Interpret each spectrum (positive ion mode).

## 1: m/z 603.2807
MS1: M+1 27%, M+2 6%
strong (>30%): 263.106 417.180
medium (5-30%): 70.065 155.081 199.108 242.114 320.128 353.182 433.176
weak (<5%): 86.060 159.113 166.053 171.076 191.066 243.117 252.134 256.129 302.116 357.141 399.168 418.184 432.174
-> Ion C25H43N6O9S+, likely [M+H]+ of C25H42N6O9S; structure open. Likely class: Polypeptides. Confidence 0.73. tR 3.0 min. Energy setting: 30.
Peak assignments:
- 70.065 = C4H8N+
- 155.081 = C7H11N2O2+
- 166.053 = C5H12NO3S+
- 171.076 = C7H11N2O3+
- 199.108 = C9H15N2O3+
- 242.114 = C10H16N3O4+
- 353.182 = C16H25N4O5+
- 417.180 = C17H29N4O6S+
- 433.176 = C17H29N4O7S+

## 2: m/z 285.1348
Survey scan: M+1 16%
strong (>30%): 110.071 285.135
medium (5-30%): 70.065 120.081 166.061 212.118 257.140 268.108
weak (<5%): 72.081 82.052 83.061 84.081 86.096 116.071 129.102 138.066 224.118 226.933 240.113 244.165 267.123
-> [M+H]+ of C15H16N4O2; a weak lead is CYCLO(-HIS-PHE), O=C1NC(Cc2cnc[nH]2)C(=O)NC1Cc1ccccc1 or something close to it. Confidence 0.70. tR 3.0 min. Energy setting: 30.
Peak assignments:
- 70.065 = C4H8N+
- 72.081 = C4H10N+
- 84.081 = C5H10N+
- 86.096 = C5H12N+
- 110.071 = C5H8N3+
- 120.081 = C8H10N+
- 138.066 = C6H8N3O+
- 166.061 = C7H8N3O2+
- 212.118 = C13H14N3+
- 240.113 = C14H14N3O+
- 257.140 = C14H17N4O+
- 268.108 = C15H14N3O2+
- 285.135 = C15H17N4O2+ precursor
Chance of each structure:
- 70% CYCLO(-HIS-PHE), O=C1NC(Cc2cnc[nH]2)C(=O)NC1Cc1ccccc1 as [M+H]+
- 9% Phe-his, NC(Cc1ccccc1)C(=O)NC(Cc1cnc[nH]1)C(=O)O as [M+H-H2O]+
- 21% other

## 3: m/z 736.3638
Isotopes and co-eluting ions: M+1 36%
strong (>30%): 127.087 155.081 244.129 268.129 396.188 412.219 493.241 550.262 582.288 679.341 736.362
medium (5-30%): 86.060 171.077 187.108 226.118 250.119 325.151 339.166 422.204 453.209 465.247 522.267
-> Ion C32H50N9O11+, likely [M+H]+ of C32H49N9O11; structure open. Confidence 0.76. tR 3.0 min. Energy setting: 30.
Peak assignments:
- 86.060 = C4H8NO+
- 127.087 = C6H11N2O+
- 155.081 = C7H11N2O2+
- 171.077 = C7H11N2O3+
- 187.108 = C8H15N2O3+
- 226.118 = C10H16N3O3+
- 244.129 = C10H18N3O4+
- 250.119 = C12H16N3O3+
- 268.129 = C12H18N3O4+
- 325.151 = C14H21N4O5+
- 339.166 = C15H23N4O5+
- 396.188 = C17H26N5O6+
- 493.241 = C22H33N6O7+
- 522.267 = C23H36N7O7+
- 550.262 = C24H36N7O8+
- 582.288 = C25H40N7O9+
- 679.341 = C30H47N8O10+
- 736.362 = C32H50N9O11+ precursor
Chance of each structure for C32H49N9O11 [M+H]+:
- 16% CC(NC(=O)C1CCCN1C(=O)CNC(=O)C(C)NC(=O)C1CCCN1C(=O)CNC(=O)C1CC(O)CN1C(=O)C1CCCN1C(=O)CN)C(=O)O (in silico)
- 84% other

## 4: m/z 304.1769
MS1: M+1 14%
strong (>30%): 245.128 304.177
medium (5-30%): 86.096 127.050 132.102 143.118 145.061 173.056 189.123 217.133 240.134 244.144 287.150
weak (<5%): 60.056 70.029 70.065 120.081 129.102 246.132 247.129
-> [M+H]+ of C15H21N5O2; probably N=C(N)NCCCC1NC(=O)C(Cc2ccccc2)NC1=O or a near isomer. Likely class: Carboxylic acids and derivatives. Confidence 0.71. tR 3.0 min. Energy setting: 30.
Peak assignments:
- 70.065 = C4H8N+
- 86.096 = C5H12N+
- 127.050 = C5H7N2O2+
- 132.102 = C6H14NO2+
- 143.118 = C7H15N2O+
- 217.133 = C13H17N2O+
- 244.144 = C14H18N3O+
- 245.128 = C14H17N2O2+
- 287.150 = C15H19N4O2+
- 304.177 = C15H22N5O2+ precursor
Chance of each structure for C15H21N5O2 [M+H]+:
- 71% N=C(N)NCCCC1NC(=O)C(Cc2ccccc2)NC1=O
- 29% other

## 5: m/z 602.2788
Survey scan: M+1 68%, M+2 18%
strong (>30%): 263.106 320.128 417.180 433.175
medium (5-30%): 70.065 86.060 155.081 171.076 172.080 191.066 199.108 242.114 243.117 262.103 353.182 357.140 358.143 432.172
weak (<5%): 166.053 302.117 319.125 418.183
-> Low-mass fragments fit 171.076 C7H11N2O3+, 155.081 C7H11N2O2+, 86.060 C4H8NO+, 70.065 C4H8N+. tR 3.0 min. Energy setting: 30.

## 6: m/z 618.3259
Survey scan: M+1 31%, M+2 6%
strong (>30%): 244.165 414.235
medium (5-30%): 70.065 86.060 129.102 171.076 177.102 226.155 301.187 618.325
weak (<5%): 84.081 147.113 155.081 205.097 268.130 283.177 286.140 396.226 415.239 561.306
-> [M+H]+ of C29H43N7O8; probably NCCCCC(NC(=O)C1CCCN1C(=O)CNC(=O)C1CC(O)CN1C(=O)C(Cc1ccccc1)NC(=O)CN)C(=O)O or a near isomer. Confidence 0.73. tR 3.0 min. Energy setting: 30.
Peak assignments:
- 70.065 = C4H8N+
- 86.060 = C4H8NO+
- 129.102 = C6H13N2O+
- 171.076 = C7H11N2O3+
- 177.102 = C10H13N2O+
- 226.155 = C11H20N3O2+
- 244.165 = C11H22N3O3+
- 301.187 = C13H25N4O4+
- 414.235 = C18H32N5O6+
- 618.325 = C29H44N7O8+ precursor
Chance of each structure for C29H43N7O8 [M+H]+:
- 73% NCCCCC(NC(=O)C1CCCN1C(=O)CNC(=O)C1CC(O)CN1C(=O)C(Cc1ccccc1)NC(=O)CN)C(=O)O
- 27% other

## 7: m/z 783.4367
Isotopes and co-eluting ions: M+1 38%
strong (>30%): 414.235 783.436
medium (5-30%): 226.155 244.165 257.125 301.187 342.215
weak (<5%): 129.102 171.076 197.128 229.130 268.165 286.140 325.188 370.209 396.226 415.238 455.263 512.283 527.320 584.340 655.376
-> Tentative composition C34H59N10O11+. Confidence 0.50. tR 3.0 min. Energy setting: 30.
Peak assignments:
- 171.076 = C7H11N2O3+
- 226.155 = C11H20N3O2+
- 244.165 = C11H22N3O3+
- 257.125 = C10H17N4O4+
- 301.187 = C13H25N4O4+
- 342.215 = C16H24N9+
- 783.436 = C34H59N10O11+ precursor

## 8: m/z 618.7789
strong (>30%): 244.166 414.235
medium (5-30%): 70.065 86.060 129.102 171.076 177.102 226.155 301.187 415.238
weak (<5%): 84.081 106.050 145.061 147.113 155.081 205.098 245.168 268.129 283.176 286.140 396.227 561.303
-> Low-mass fragments fit 171.076 C7H11N2O3+, 129.102 C6H13N2O+, 86.060 C4H8NO+, 70.065 C4H8N+. The spectrum may be mixed. tR 3.0 min. Energy setting: 30.

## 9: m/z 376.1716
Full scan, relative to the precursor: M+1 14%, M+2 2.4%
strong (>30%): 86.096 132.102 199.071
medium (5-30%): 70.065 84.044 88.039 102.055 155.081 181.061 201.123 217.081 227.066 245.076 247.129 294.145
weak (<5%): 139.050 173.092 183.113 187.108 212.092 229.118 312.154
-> [M+H]+ of C15H25N3O8; a weak lead is Glu-Asp-Ile, CCC(C)C(NC(=O)C(CC(=O)O)NC(=O)C(N)CCC(=O)O)C(=O)O or something close to it. Likely class: Polypeptides. Confidence 0.52. tR 3.1 min. Energy setting: 30.
Peak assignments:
- 70.065 = C4H8N+
- 84.044 = C4H6NO+
- 86.096 = C5H12N+
- 88.039 = C3H6NO2+
- 102.055 = C4H8NO2+
- 132.102 = C6H14NO2+
- 155.081 = C7H11N2O2+
- 181.061 = C8H9N2O3+
- 199.071 = C8H11N2O4+
- 201.123 = C9H17N2O3+
- 217.081 = C8H13N2O5+
- 227.066 = C9H11N2O5+
- 229.118 = C10H17N2O4+
- 245.076 = C9H13N2O6+
- 247.129 = C10H19N2O5+
- 294.145 = C14H20N3O4+
Chance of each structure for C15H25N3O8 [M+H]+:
- 28% Glu-Asp-Ile, CCC(C)C(NC(=O)C(CC(=O)O)NC(=O)C(N)CCC(=O)O)C(=O)O
- 5% Glu-Asp-Leu, CC(C)CC(NC(=O)C(CC(=O)O)NC(=O)C(N)CCC(=O)O)C(=O)O
- 67% other

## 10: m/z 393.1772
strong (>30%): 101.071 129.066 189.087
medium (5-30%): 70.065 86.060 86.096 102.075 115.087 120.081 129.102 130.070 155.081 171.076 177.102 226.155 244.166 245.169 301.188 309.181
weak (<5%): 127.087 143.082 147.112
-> Ion C18H25N4O6+, likely [M+H]+ of C18H24N4O6; structure open. Confidence 0.80. The spectrum may be mixed. tR 3.1 min. Energy setting: 30.
Peak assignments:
- 70.065 = C4H8N+
- 86.060 = C4H8NO+
- 86.096 = C5H12N+
- 101.071 = C4H9N2O+
- 115.087 = C5H11N2O+
- 120.081 = C8H10N+
- 127.087 = C6H11N2O+
- 129.066 = C5H9N2O2+
- 129.102 = C6H13N2O+
- 143.082 = C6H11N2O2+
- 147.112 = C6H15N2O2+
- 155.081 = C7H11N2O2+
- 171.076 = C7H11N2O3+
- 177.102 = C10H13N2O+
- 189.087 = C7H13N2O4+
- 226.155 = C11H20N3O2+
- 309.181 = C16H25N2O4+
Chance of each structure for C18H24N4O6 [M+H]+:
- 15% NCC(=O)NC(Cc1ccccc1)C(=O)N1CC(O)CC1C(=O)NCC(=O)O (in silico)
- 85% other

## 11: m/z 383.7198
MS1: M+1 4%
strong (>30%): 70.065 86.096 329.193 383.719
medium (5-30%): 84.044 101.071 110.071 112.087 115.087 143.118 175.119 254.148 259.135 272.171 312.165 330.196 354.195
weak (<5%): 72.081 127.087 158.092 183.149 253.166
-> Low-mass fragments fit 143.118 C7H15N2O+, 115.087 C5H11N2O+, 112.087 C5H10N3+, 110.071 C5H8N3+, 101.071 C4H9N2O+, 86.096 C5H12N+, 84.044 C4H6NO+, 70.065 C4H8N+. tR 3.1 min. Energy setting: 30.

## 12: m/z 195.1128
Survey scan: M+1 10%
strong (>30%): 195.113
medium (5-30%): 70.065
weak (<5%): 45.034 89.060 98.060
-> [M+H]+ of C10H14N2O2; a weak lead is O=C1C2CCCN2C(=O)C2CCCN12 or something close to it. Likely class: Carboxylic acids and derivatives. Confidence 0.62. tR 3.1 min. Energy setting: 30.
Peak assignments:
- 70.065 = C4H8N+
- 98.060 = C5H8NO+
- 195.113 = C10H15N2O2+ precursor
Chance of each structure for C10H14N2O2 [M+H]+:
- 62% O=C1C2CCCN2C(=O)C2CCCN12
- 4% C=CCC1NC(=O)C2CCCN2C1=O
- 34% other

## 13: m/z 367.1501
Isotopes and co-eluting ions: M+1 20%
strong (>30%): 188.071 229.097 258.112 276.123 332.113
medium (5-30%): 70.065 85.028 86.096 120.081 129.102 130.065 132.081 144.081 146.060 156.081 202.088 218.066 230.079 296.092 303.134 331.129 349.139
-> [M+H]+ of C17H22N2O7; probably 1-beta-D-Glucopyranosyl-L-tryptophan, NC(Cc1cn(C2OC(CO)C(O)C(O)C2O)c2ccccc12)C(=O)O or a near isomer. Confidence 0.84. tR 3.1 min. Energy setting: 30.
Peak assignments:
- 70.065 = C4H8N+
- 85.028 = C4H5O2+
- 86.096 = C5H12N+
- 120.081 = C8H10N+
- 129.102 = C6H13N2O+
- 130.065 = C9H8N+
- 132.081 = C9H10N+
- 144.081 = C10H10N+
- 146.060 = C9H8NO+
- 156.081 = C11H10N+
- 188.071 = C11H10NO2+
- 218.066 = C8H12NO6+
- 229.097 = C13H13N2O2+
- 258.112 = C15H16NO3+
- 276.123 = C15H18NO4+
- 296.092 = C17H14NO4+
- 303.134 = C16H19N2O4+
- 331.129 = C17H19N2O5+
- 332.113 = C17H18NO6+
- 349.139 = C17H21N2O6+
Chance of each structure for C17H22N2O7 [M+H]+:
- 30% Tryptophan 2-C-mannoside, NC(Cc1c(C2OC(CO)C(O)C(O)C2O)[nH]c2ccccc12)C(=O)O
- 22% 1-beta-D-Glucopyranosyl-L-tryptophan, NC(Cc1cn(C2OC(CO)C(O)C(O)C2O)c2ccccc12)C(=O)O
- 3% O=C(O)C1Cc2c([nH]c3ccccc23)C(C(O)C(O)C(O)C(O)CO)N1
- 45% other

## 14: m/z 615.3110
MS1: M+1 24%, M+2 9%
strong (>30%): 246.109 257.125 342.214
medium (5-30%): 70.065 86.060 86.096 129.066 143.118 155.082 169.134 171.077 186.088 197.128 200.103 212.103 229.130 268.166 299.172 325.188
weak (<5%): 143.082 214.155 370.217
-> Tentative composition C25H43N8O10+. Confidence 0.65. tR 3.1 min. Energy setting: 30.
Peak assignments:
- 70.065 = C4H8N+
- 86.060 = C4H8NO+
- 86.096 = C5H12N+
- 129.066 = C5H9N2O2+
- 143.118 = C7H15N2O+
- 155.082 = C7H11N2O2+
- 169.134 = C9H17N2O+
- 171.077 = C7H11N2O3+
- 186.088 = C7H12N3O3+
- 197.128 = C10H17N2O2+
- 200.103 = C8H14N3O3+
- 212.103 = C9H14N3O3+
- 229.130 = C9H17N4O3+
- 246.109 = C9H16N3O5+
- 257.125 = C10H17N4O4+
- 268.166 = C13H22N3O3+
- 342.214 = C15H28N5O4+

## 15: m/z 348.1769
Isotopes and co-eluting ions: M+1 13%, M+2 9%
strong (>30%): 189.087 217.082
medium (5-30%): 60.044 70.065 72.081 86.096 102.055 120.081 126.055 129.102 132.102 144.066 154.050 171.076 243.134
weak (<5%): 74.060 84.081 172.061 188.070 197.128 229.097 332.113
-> [M+H]+ of C14H25N3O7; a weak lead is Ser-Glu-Ile, CCC(C)C(NC(=O)C(CCC(=O)O)NC(=O)C(N)CO)C(=O)O or something close to it. Confidence 0.52. tR 3.1 min. Energy setting: 30.
Peak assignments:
- 60.044 = C2H6NO+
- 70.065 = C4H8N+
- 72.081 = C4H10N+
- 86.096 = C5H12N+
- 102.055 = C4H8NO2+
- 120.081 = C8H10N+
- 126.055 = C6H8NO2+
- 129.102 = C6H13N2O+
- 132.102 = C6H14NO2+
- 144.066 = C6H10NO3+
- 154.050 = C7H8NO3+
- 171.076 = C7H11N2O3+
- 172.061 = C7H10NO4+
- 189.087 = C7H13N2O4+
- 197.128 = C10H17N2O2+
- 217.082 = C8H13N2O5+
- 243.134 = C11H19N2O4+
Chance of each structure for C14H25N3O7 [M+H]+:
- 24% Ser-Glu-Leu, CC(C)CC(NC(=O)C(CCC(=O)O)NC(=O)C(N)CO)C(=O)O
- 7% Ser-Glu-Ile, CCC(C)C(NC(=O)C(CCC(=O)O)NC(=O)C(N)CO)C(=O)O
- 69% other

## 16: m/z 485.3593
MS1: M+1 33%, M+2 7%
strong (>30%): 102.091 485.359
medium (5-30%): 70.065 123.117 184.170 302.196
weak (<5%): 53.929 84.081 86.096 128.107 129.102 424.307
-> [M+H]+ of C26H48N2O6, probably CC1(C)CC(OC(=O)CCC(=O)OC2CC(C)(C)N(CCO)C(C)(C)C2)CC(C)(C)N1CCO. Likely class: Piperidines. Confidence 0.71. tR 3.1 min. Energy setting: 30.
Peak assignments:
- 70.065 = C4H8N+
- 102.091 = C5H12NO+
- 123.117 = C9H15+
- 128.107 = C7H14NO+
- 184.170 = C11H22NO+
- 302.196 = C15H28NO5+
- 485.359 = C26H49N2O6+ precursor
Chance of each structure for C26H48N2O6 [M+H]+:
- 71% CC1(C)CC(OC(=O)CCC(=O)OC2CC(C)(C)N(CCO)C(C)(C)C2)CC(C)(C)N1CCO
- 4% CCON1C(C)(C)CC(OC(=O)CCC(=O)OC2CC(C)(C)N(OCC)C(C)(C)C2)CC1(C)C
- 25% other

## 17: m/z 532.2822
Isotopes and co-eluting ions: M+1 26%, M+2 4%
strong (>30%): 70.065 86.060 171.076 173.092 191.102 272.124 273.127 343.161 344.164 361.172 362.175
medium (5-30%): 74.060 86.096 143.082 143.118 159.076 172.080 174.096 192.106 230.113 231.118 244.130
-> Ion C22H39N6O9+, likely [M+H]+ of C22H38N6O9; structure open. What was isolated is the M+1 isotope of that ion. Confidence 0.81. tR 3.1 min. Energy setting: 30.

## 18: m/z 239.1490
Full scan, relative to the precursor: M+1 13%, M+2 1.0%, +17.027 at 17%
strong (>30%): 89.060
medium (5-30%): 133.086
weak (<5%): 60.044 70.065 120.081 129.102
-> [M+H]+ of C10H22O6, probably pentaethylene glycol, OCCOCCOCCOCCOCCO. Likely class: Organooxygen compounds. Confidence 0.89. tR 3.1 min. Energy setting: 30.
Peak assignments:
- 89.060 = C4H9O2+
- 133.086 = C6H13O3+
Chance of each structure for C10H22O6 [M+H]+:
- 89% pentaethylene glycol, OCCOCCOCCOCCOCCO
- 11% other

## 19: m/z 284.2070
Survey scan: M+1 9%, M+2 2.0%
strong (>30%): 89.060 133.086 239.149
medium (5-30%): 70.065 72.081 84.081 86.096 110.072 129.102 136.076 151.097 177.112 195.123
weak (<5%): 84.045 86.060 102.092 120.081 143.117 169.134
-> Composition C12H30NO6+; not identified further. Likely class: Organooxygen compounds. This scan alone may not settle the call. Confidence 0.96. tR 3.1 min. Energy setting: 30.
Peak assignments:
- 89.060 = C4H9O2+
- 133.086 = C6H13O3+
- 151.097 = C6H15O4+
- 195.123 = C8H19O5+
- 239.149 = C10H23O6+

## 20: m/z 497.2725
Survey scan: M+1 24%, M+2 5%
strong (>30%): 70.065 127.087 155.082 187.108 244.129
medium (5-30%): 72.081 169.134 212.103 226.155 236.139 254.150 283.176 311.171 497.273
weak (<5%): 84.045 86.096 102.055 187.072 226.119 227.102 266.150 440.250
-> [M+H]+ of C22H36N6O7; probably CC(NC(=O)C1CCCN1C(=O)CNC(=O)C(NC(=O)C1CCCN1C(=O)CN)C(C)C)C(=O)O or a near isomer. Likely class: Polypeptides. Confidence 0.75. tR 3.1 min. Energy setting: 30.
Peak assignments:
- 70.065 = C4H8N+
- 72.081 = C4H10N+
- 127.087 = C6H11N2O+
- 155.082 = C7H11N2O2+
- 169.134 = C9H17N2O+
- 187.108 = C8H15N2O3+
- 212.103 = C9H14N3O3+
- 226.119 = C10H16N3O3+
- 226.155 = C11H20N3O2+
- 236.139 = C12H18N3O2+
- 244.129 = C10H18N3O4+
- 254.150 = C12H20N3O3+
- 283.176 = C13H23N4O3+
- 311.171 = C14H23N4O4+
- 440.250 = C20H34N5O6+
- 497.273 = C22H37N6O7+ precursor
Chance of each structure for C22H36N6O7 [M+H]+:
- 75% CC(NC(=O)C1CCCN1C(=O)CNC(=O)C(NC(=O)C1CCCN1C(=O)CN)C(C)C)C(=O)O
- 25% other

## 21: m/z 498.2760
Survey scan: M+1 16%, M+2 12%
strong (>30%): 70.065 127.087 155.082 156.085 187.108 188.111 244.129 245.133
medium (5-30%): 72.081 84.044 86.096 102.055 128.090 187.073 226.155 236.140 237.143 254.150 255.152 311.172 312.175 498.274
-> [M+H]+ of C22H36N6O7; a weak lead is CC(NC(=O)C1CCCN1C(=O)CNC(=O)C(NC(=O)C1CCCN1C(=O)CN)C(C)C)C(=O)O or something close to it. Likely class: Polypeptides. What was isolated is the M+1 isotope of that ion. Confidence 0.70. tR 3.1 min. Energy setting: 30.

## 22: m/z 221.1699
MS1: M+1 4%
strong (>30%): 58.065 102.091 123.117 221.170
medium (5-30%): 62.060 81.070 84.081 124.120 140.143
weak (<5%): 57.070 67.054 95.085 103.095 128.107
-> Reads as multiply charged ion. This ion alone may not settle the call. Confidence 0.90. tR 3.1 min. Energy setting: 30.

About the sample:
Organism or sample type: Lacticaseibacillus casei
MS platform: Thermo Orbitrap Exploris 120
Medium: MRS
Dose: 1.5 mM
Material: bacterial cells
Genotype: evolved strain
Treatment: hydrogen peroxide oxidative stress
Time: 2 hours
Method: positive ion mode, reversed phase
Project: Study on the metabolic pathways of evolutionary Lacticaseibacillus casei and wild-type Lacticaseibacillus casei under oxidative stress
